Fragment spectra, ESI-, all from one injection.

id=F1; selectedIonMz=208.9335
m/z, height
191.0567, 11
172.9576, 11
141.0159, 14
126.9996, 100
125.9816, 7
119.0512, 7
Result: Probably not a sample metabolite as such: magnesium adduct ion, MgC3H2O7Cl-. Estimated probability 0.50. Eluted at 7.2 min. CE 30.

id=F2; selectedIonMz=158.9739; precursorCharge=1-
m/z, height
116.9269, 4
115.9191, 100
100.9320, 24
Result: Likely inorganic or metal-containing ion. Estimated probability 0.80. Eluted at 7.2 min. CE 30.

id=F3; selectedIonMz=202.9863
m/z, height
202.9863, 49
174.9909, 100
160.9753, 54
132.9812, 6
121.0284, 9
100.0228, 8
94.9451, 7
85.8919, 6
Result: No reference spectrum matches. No confident formula. Mass differences fit CO to 174.9909, C2H2O to 160.9753. Eluted at 7.2 min. CE 30.

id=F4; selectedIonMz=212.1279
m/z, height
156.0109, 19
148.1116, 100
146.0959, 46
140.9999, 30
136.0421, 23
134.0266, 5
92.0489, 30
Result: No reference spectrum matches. No confident formula. Mass differences fit CH2O2 + H2O to 148.1116. The spectrum may be mixed. Eluted at 7.2 min. CE 30.

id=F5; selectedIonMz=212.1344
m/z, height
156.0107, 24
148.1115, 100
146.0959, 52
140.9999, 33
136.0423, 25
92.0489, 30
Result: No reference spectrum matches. No confident formula. The spectrum may be mixed. Eluted at 7.2 min. CE 30.

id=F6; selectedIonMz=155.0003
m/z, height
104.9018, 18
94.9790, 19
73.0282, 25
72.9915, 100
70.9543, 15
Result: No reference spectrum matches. No confident formula. The spectrum may be mixed. Eluted at 7.2 min. CE 30.

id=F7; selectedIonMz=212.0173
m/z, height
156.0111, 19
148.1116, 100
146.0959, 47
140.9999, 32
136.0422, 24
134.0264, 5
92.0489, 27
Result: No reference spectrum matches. No confident formula. The spectrum may be mixed. Eluted at 7.3 min. CE 30.

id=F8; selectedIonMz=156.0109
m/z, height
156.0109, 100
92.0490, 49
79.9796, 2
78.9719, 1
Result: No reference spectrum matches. Candidate ion formulas, none certain: C6H6NO2S- (score 0.60, explains 73%). The first would be C6H7NO2S as [M-H]-. Eluted at 7.3 min. CE 30.

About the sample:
Sample origin: Homo sapiens
Instrument: Thermo Q Exactive Plus Orbitrap
Time: time point 4
Method: CSH, negative mode
Material: jejunum lumen supernatant
This injection: factor: Time point 4
Title: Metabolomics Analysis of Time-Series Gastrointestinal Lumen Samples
